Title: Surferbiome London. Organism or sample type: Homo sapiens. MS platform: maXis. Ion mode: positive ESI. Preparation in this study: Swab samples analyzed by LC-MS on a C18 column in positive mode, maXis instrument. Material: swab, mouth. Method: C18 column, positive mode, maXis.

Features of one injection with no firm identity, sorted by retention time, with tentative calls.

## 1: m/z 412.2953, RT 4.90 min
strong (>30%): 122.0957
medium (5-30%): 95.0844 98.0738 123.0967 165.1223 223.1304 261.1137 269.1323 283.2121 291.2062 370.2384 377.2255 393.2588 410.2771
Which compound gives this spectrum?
Small ions: 165.1223 C6H17N2O3+, 122.0957 C8H12N+, 95.0844 C7H11+. No confident formula. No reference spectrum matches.

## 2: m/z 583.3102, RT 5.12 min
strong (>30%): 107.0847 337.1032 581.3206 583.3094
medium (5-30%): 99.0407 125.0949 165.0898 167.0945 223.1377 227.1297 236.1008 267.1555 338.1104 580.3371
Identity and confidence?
Tentative composition C28H48NaO11+. This ion alone may not settle the call.

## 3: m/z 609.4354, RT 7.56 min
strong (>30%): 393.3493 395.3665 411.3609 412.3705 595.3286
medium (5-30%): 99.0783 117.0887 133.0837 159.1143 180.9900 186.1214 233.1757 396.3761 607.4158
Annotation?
Tentative composition C35H61O8+. A better scan would help confirm this.

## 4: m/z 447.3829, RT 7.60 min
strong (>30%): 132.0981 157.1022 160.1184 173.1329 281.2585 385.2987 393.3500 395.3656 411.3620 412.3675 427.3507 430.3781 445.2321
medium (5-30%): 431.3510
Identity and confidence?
Tentative composition C29H51O3+. Much of the strong signal is not assigned to this ion.

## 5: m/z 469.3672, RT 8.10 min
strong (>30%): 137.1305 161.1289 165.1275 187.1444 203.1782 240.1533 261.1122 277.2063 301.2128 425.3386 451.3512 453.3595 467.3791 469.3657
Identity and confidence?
Tentative composition C31H49O3+. Much of the strong signal is not assigned to this ion.

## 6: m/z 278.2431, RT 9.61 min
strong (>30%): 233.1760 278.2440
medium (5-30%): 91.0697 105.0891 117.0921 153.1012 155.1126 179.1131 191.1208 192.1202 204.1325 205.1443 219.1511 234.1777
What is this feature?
No confident formula. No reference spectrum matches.

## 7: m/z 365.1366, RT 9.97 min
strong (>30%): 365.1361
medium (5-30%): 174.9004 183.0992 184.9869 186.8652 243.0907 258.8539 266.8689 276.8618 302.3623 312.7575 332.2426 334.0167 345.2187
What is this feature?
Tentative composition C20H22NaO5+. This ion alone may not settle the call.
